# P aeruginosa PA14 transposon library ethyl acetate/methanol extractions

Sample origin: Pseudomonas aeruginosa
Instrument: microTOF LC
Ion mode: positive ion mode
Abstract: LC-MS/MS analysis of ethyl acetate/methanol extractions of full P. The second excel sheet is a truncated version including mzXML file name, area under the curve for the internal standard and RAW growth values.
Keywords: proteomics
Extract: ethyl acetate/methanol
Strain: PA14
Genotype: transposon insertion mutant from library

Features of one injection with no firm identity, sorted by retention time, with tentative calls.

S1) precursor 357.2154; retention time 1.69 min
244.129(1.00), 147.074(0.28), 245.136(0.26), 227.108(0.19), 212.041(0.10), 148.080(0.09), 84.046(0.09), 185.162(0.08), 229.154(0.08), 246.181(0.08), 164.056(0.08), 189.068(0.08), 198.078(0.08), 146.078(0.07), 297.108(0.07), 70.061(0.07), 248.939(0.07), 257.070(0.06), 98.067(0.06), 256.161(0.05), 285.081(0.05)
Likely formula C16H28N4O5 ([M+H]+, ion C16H29N4O5+). This scan alone may not settle the call. (p = 0.79).
Peak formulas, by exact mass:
  246.181 C11H24N3O3+ loss of C5H5NO2
  245.136 C12H21O5+ loss of C4H8N4
  244.129 C10H18N3O4+ loss of C6H11NO
  229.154 C11H21N2O3+ loss of C5H8N2O2
  198.078 C9H12NO4+ loss of C7H17N3O
  164.056 C5H10NO5+ loss of C11H19N3
  84.046 C4H6NO+
Structure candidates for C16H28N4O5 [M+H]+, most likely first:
  Ile-Pro-Gln, CCC(C)C(N)C(=O)N1CCCC1C(=O)NC(CCC(N)=O)C(=O)O (0.09)
  Leu-Pro-Gln, CC(C)CC(N)C(=O)N1CCCC1C(=O)NC(CCC(N)=O)C(=O)O (0.06)
  not listed (0.85)

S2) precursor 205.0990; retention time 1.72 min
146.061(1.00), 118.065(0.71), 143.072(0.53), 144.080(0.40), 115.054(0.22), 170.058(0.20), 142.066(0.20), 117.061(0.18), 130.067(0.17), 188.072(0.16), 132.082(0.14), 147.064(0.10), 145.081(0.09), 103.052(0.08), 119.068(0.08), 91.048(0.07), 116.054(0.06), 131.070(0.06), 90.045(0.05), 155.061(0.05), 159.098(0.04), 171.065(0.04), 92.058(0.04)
Likely Tryptophan, NC(Cc1c[nH]c2ccccc12)C(=O)O (C11H12N2O2, [M+H]+). Likely class: Indoles and derivatives. (p = 0.71).
Peak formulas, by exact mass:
  188.072 C11H10NO2+ loss of NH3
  170.058 C11H8NO+ loss of H2O + NH3
  155.061 C10H7N2+ loss of CH6O2
  146.061 C9H8NO+ loss of C2H5NO
  144.080 C10H10N+ loss of CH3NO2
  142.066 C10H8N+ loss of CH5NO2
  132.082 C9H10N+ loss of C2H3NO2
  118.065 C8H8N+ loss of C3H5NO2
  115.054 C9H7+ loss of C2H6N2O2
  103.052 C3H7N2O2+ loss of C8H6
Structure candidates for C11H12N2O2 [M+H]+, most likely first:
  Tryptophan, NC(Cc1c[nH]c2ccccc12)C(=O)O (0.71)
  not listed (0.29)

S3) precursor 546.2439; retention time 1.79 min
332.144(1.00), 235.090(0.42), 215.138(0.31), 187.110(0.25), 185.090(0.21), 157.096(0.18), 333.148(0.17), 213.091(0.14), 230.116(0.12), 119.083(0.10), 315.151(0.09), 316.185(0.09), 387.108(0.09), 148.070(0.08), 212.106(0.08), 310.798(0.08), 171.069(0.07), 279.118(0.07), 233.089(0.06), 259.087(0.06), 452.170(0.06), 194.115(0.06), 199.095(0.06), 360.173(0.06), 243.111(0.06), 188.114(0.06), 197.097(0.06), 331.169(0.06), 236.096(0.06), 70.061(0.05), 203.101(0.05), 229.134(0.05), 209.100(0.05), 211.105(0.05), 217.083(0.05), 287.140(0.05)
Likely formula C22H35N5O11 ([M+H]+, ion C22H36N5O11+). Likely class: Polypeptides. This scan alone may not settle the call. (p = 0.91).
Peak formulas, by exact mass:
  452.170 C20H26N3O9+ loss of C2H10N2O2
  315.151 C9H23N4O8+
  235.090 C8H15N2O6+
  233.089 C7H13N4O5+
  229.134 C14H17N2O+
  217.083 C8H13N2O5+
  215.138 C10H19N2O3+
  213.091 C14H13O2+
  212.106 C14H14NO+
  211.105 C5H15N4O5+
  197.097 C14H13O+
  157.096 C7H13N2O2+
  148.070 C4H10N3O3+
  119.083 C4H11N2O2+
Structure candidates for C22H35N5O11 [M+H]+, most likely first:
  CC(C)C(NC(=O)C(N)CC(=O)O)C(=O)N1CCCC1C(=O)NC(CO)C(=O)NC(CCC(=O)O)C(=O)O (in silico) (0.19)
  not listed (0.81)

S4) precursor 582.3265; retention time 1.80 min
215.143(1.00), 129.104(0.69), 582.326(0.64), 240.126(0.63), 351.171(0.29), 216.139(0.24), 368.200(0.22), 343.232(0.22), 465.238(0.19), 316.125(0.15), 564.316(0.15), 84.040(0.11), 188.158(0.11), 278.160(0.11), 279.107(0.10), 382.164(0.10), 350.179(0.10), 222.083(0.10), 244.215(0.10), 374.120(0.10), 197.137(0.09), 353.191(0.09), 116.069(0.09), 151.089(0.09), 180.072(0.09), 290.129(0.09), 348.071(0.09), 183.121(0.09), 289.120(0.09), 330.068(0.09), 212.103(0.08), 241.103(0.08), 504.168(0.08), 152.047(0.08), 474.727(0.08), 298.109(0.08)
Likely formula C26H43N7O8 ([M+H]+, ion C26H44N7O8+). Likely class: Polypeptides. This scan alone may not settle the call. (p = 0.91).
Peak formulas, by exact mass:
  582.326 C26H44N7O8+ (precursor)
  564.316 C26H42N7O7+ loss of H2O
  465.238 C22H33N4O7+ loss of C4H11N3O
  330.068 C10H12N5O8+
  316.125 C11H18N5O6+
  244.215 C11H26N5O+
  240.126 C13H14N5+
  222.083 C5H12N5O5+
  216.139 C14H18NO+
  215.143 C15H19O+
  212.103 C9H14N3O3+
Structure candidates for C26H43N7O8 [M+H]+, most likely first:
  CC(C)C(NC(=O)C1CCCN1C(=O)C(CCCCN)NC(=O)C(CCC(N)=O)NC(=O)C1CCC(=O)N1)C(=O)O (in silico) (0.15)
  not listed (0.85)

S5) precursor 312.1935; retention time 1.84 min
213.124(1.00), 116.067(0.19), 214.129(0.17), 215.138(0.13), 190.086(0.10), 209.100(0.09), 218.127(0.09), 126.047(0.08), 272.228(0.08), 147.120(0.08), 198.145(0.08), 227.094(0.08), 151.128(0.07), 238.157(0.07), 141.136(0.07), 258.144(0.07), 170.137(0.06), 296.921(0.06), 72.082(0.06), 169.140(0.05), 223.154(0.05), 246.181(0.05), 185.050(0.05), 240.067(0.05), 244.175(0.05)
[M+H]+ of C15H25N3O4; a weak lead is Val-pro-pro, CC(C)C(N)C(=O)N1CCCC1C(=O)N1CCCC1C(=O)O or something close to it. This scan alone may not settle the call. (p = 0.66).
Peak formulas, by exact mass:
  258.144 C11H20N3O4+ loss of C4H6
  246.181 C11H24N3O3+ loss of C4H2O
  238.157 C12H20N3O2+ loss of C3H6O2
  215.138 C10H19N2O3+ loss of C5H7NO
  213.124 C10H17N2O3+ loss of C5H9NO
  72.082 C4H10N+
Structure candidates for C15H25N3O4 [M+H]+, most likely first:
  Val-pro-pro, CC(C)C(N)C(=O)N1CCCC1C(=O)N1CCCC1C(=O)O (0.35)
  CCCC(N)C(=O)N1CCCC1C(=O)N1CCCC1C(=O)O (in silico) (0.05)
  not listed (0.60)

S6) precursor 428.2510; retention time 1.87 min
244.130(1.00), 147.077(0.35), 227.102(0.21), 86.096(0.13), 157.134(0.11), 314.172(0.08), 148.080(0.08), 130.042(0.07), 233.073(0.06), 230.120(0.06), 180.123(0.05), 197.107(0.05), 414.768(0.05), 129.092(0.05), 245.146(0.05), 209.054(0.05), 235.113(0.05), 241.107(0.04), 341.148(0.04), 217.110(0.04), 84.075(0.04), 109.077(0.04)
Likely formula C19H33N5O6 ([M+H]+, ion C19H34N5O6+). Likely class: Polypeptides. This scan alone may not settle the call. (p = 0.88).
Peak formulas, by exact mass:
  341.148 C14H21N4O6+ loss of C5H13N
  314.172 C14H24N3O5+ loss of C5H10N2O
  244.130 C10H18N3O4+ loss of C9H16N2O2
  241.107 C12H17O5+ loss of C7H17N5O
  233.073 C15H9N2O+ loss of C4H25N3O5
  230.120 C14H16NO2+ loss of C5H18N4O4
  227.102 C10H15N2O4+
  197.107 C13H13N2+
  157.134 C8H17N2O+
  147.077 C5H11N2O3+
  129.092 C7H13O2+
  109.077 C6H9N2+
  86.096 C5H12N+
Structure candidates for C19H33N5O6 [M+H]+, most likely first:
  CCC(C)C(NC(=O)C(C)N)C(=O)N1CCCC1C(=O)NC(CCC(N)=O)C(=O)O (in silico) (0.11)
  CC(C)CC(NC(=O)C(C)N)C(=O)N1CCCC1C(=O)NC(CCC(N)=O)C(=O)O (in silico) (0.07)
  not listed (0.82)

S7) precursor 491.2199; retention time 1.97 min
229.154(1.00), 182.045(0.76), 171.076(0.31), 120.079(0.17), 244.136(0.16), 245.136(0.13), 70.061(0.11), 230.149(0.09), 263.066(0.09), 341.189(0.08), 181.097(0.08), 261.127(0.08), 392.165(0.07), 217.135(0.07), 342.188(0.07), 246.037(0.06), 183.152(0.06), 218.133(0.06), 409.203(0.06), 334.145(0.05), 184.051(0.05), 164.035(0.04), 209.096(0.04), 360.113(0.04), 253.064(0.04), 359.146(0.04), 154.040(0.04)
Ion formula probably C20H35N4O8S+. (p = 0.65).
Peak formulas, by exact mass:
  392.165 C19H26N3O4S+ loss of CH9NO4
  360.113 C15H22NO7S+ loss of C5H13N3O
  230.149 C10H20N3O3+
  229.154 C11H21N2O3+
  218.133 C9H20N3OS+
  182.045 C8H8NO4+
  181.097 C9H13N2O2+
  171.076 C7H11N2O3+
  164.035 C8H6NO3+
  120.079 C8H10N+
Structure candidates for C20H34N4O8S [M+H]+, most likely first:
  CC(C)CC(NC(=O)C1CCCN1C(=O)C(CC(=O)O)NC(=O)C(N)CCS(C)=O)C(=O)O (in silico) (0.11)
  not listed (0.89)

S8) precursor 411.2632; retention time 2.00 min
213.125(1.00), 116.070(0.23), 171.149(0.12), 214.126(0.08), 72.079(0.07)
[M+H]+ of C20H34N4O5; probably CC(C)C(N)C(=O)NC(C(=O)N1CCCC1C(=O)N1CCCC1C(=O)O)C(C)C or a near isomer. Likely class: Polypeptides. (p = 0.75).
Peak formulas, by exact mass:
  213.125 C10H17N2O3+ loss of C10H18N2O2
  171.149 C9H19N2O+
  116.070 C5H10NO2+
Structure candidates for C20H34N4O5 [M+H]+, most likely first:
  CC(C)C(N)C(=O)NC(C(=O)N1CCCC1C(=O)N1CCCC1C(=O)O)C(C)C (0.75)
  not listed (0.25)

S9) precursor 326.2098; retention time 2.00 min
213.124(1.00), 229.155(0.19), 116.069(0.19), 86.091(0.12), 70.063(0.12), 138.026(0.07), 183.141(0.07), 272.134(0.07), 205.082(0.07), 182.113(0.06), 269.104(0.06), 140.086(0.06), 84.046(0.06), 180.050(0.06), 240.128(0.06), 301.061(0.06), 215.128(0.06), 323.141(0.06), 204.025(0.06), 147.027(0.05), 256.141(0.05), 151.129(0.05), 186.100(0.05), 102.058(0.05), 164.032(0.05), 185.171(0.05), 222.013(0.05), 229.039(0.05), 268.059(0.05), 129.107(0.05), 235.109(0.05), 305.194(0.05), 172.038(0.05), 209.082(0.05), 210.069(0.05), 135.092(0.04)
Ion formula probably C16H28N3O4+. (p = 0.58).
Peak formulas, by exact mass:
  229.155 C11H21N2O3+ loss of C5H7NO
  213.124 C10H17N2O3+ loss of C6H11NO
  209.082 C11H13O4+ loss of C5H15N3
  182.113 C5H16N3O4+ loss of C11H12
  172.038 C10H6NO2+ loss of C6H22N2O2
  135.092 C8H11N2+ loss of C8H17NO4
  116.069 C5H10NO2+
  84.046 C4H6NO+
Structure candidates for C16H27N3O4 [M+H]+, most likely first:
  Ile-Pro-Pro, CCC(C)C(N)C(=O)N1CCCC1C(=O)N1CCCC1C(=O)O (0.43)
  Leu-Pro-Pro, CC(C)CC(N)C(=O)N1CCCC1C(=O)N1CCCC1C(=O)O (0.05)
  not listed (0.52)

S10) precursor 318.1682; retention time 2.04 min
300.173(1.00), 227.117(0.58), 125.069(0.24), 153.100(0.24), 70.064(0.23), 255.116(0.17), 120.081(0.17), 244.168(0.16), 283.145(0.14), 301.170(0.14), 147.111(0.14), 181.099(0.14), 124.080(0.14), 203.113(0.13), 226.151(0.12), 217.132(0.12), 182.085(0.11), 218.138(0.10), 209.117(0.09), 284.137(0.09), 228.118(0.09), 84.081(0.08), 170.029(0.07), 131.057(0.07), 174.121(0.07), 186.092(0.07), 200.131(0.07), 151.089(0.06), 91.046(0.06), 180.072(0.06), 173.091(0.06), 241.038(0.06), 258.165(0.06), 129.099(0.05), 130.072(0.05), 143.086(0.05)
Ion formula probably C18H24NO4+. This scan alone may not settle the call. Much of the strong signal is not assigned to this ion.

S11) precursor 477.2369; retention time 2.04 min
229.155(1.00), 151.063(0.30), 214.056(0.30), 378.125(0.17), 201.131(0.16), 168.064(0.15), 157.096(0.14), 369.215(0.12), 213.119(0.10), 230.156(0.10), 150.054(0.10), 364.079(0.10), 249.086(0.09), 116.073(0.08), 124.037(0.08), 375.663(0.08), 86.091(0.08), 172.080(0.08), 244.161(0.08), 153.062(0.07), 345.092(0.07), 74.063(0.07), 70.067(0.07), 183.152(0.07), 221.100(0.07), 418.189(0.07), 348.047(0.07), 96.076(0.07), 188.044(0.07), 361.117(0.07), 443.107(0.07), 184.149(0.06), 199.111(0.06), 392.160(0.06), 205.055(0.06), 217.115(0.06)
Likely formula C20H36N4O7S ([M+H]+, ion C20H37N4O7S+). This scan alone may not settle the call. (p = 0.84).
Peak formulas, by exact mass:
  418.189 C19H32NO7S+ loss of CH5N3
  361.117 C13H21N4O6S+ loss of C7H16O
  229.155 C11H21N2O3+
  201.131 C11H21OS+
  199.111 C14H15O+
  188.044 C9H6N3O2+
  172.080 C8H14NOS+
  157.096 C7H13N2O2+
  150.054 C8H8NO2+
  70.067 C4H8N+
Structure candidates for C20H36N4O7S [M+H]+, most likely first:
  CCC(C)C(NC(=O)C1CCCN1C(=O)C(CCS(C)=O)NC(=O)C(N)C(C)O)C(=O)O (in silico) (0.07)
  CC(C)CC(NC(=O)C1CCCN1C(=O)C(CCS(C)=O)NC(=O)C(N)C(C)O)C(=O)O (in silico) (0.03)
  not listed (0.90)

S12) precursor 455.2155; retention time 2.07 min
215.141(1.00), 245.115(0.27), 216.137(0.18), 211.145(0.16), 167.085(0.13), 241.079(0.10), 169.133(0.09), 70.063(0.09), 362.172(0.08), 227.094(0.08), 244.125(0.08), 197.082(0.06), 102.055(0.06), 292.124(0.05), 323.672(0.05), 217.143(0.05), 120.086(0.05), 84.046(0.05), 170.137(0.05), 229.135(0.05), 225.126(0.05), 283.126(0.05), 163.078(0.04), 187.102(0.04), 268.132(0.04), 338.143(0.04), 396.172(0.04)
Likely formula C20H30N4O8 ([M+H]+, ion C20H31N4O8+). Likely class: Polypeptides. This scan alone may not settle the call. (p = 0.89).
Peak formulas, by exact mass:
  362.172 C18H24N3O5+ loss of C2H7NO3
  241.079 C5H13N4O7+
  229.135 C14H17N2O+
  227.094 C12H11N4O+
  216.137 C14H18NO+
  211.145 C11H19N2O2+
  169.133 C9H17N2O+
  167.085 C13H11+
  102.055 C4H8NO2+
  84.046 C4H6NO+
  70.063 C4H8N+
Structure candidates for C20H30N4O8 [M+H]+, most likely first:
  CC(C)C(NC(=O)C1CCCN1C(=O)C(CCC(=O)O)NC(=O)C1CCC(=O)N1)C(=O)O (in silico) (0.18)
  not listed (0.82)

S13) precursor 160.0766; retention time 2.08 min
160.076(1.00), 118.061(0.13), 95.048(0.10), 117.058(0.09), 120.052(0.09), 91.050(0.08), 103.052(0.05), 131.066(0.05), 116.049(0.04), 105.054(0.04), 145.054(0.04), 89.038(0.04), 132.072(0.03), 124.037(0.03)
Likely formula C10H9NO ([M+H]+, ion C10H10NO+).

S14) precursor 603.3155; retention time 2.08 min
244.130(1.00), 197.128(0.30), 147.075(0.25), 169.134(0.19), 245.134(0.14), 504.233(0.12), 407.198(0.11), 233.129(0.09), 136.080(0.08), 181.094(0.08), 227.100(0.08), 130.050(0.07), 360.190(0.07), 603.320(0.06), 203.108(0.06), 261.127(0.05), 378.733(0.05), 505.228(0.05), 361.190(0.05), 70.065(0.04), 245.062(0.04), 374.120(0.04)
[M+H]+ of C29H42N6O8; probably CC(C)C(N)C(=O)N1CCCC1C(=O)NC(Cc1ccc(O)cc1)C(=O)N1CCCC1C(=O)NC(CCC(N)=O)C(=O)O or a near isomer. Likely class: Polypeptides. (p = 0.76).
Peak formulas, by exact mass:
  603.320 C29H43N6O8+ (precursor)
  505.228 C24H33N4O8+ loss of C5H10N2
  504.233 C25H34N3O8+ loss of C4H9N3
  407.198 C24H27N2O4+ loss of C5H16N4O4
  374.120 C19H20NO7+
  261.127 C19H17O+
  233.129 C13H17N2O2+
  227.100 C5H15N4O6+
  203.108 C13H15O2+
  197.128 C10H17N2O2+
  181.094 C4H13N4O4+
  169.134 C9H17N2O+
  130.050 C5H8NO3+
  70.065 C4H8N+
Structure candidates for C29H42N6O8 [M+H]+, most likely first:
  CC(C)C(N)C(=O)N1CCCC1C(=O)NC(Cc1ccc(O)cc1)C(=O)N1CCCC1C(=O)NC(CCC(N)=O)C(=O)O (0.76)
  not listed (0.24)

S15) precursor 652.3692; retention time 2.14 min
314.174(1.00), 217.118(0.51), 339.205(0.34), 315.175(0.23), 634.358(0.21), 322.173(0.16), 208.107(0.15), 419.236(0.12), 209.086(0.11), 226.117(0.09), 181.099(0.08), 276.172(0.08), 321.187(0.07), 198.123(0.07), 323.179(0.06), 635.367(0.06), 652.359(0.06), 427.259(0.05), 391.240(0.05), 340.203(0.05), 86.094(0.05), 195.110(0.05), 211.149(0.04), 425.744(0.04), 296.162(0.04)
Likely formula C30H49N7O9 ([M+H]+, ion C30H50N7O9+). Likely class: Polypeptides. (p = 0.88).
Peak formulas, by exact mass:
  652.359 C30H50N7O9+ (precursor)
  634.358 C30H48N7O8+ loss of H2O
  391.240 C18H35N2O7+
  226.117 C10H16N3O3+
  211.149 C16H19+
  208.107 C10H14N3O2+
  198.123 C9H16N3O2+
  195.110 C5H15N4O4+
Structure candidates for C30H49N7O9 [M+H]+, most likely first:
  CC(C)CC(NC(=O)C1CCCN1C(=O)C(N)CCC(N)=O)C(=O)N1CCCC1C(=O)N1CCCC1C(=O)NC(C(=O)O)C(C)O (in silico) (0.13)
  not listed (0.87)

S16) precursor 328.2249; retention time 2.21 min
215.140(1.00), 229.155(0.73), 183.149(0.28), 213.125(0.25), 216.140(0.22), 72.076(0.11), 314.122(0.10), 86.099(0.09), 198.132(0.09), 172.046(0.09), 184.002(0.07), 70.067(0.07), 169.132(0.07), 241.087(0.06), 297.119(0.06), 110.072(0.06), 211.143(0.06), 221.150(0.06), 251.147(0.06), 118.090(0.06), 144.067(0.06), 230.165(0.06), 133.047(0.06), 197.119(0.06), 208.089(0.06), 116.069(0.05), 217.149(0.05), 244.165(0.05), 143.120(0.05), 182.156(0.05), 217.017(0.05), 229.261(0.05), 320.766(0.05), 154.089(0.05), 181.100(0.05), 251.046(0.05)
Ion formula probably C16H30N3O4+. (p = 0.58).
Peak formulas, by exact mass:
  244.165 C11H22N3O3+ loss of C5H8O
  230.165 C14H20N3+ loss of C2H10O4
  229.155 C11H21N2O3+ loss of C5H9NO
  221.150 C9H21N2O4+ loss of C7H9N
  216.140 C14H18NO+ loss of C2H12N2O3
  215.140 C10H19N2O3+ loss of C6H11NO
  211.143 C11H19N2O2+ loss of C5H11NO2
  183.149 C10H19N2O+ loss of C6H11NO3
  181.100 C14H13+ loss of C2H17N3O4
  169.132 C9H17N2O+ loss of C7H13NO3
  144.067 C6H10NO3+ loss of C10H20N2O
  143.120 C7H15N2O+ loss of C9H15NO3
  116.069 C5H10NO2+
  110.072 C5H8N3+
  70.067 C4H8N+
Structure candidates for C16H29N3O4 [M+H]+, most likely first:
  Ile-Pro-Val, CCC(C)C(N)C(=O)N1CCCC1C(=O)NC(C(=O)O)C(C)C (0.14)
  CCC(C)C(NC(=O)C1CCCN1C(=O)C(N)C(C)C)C(=O)O (0.09)
  Diprotin B, CC(C)CC(NC(=O)C1CCCN1C(=O)C(N)C(C)C)C(=O)O (0.05)
  not listed (0.72)
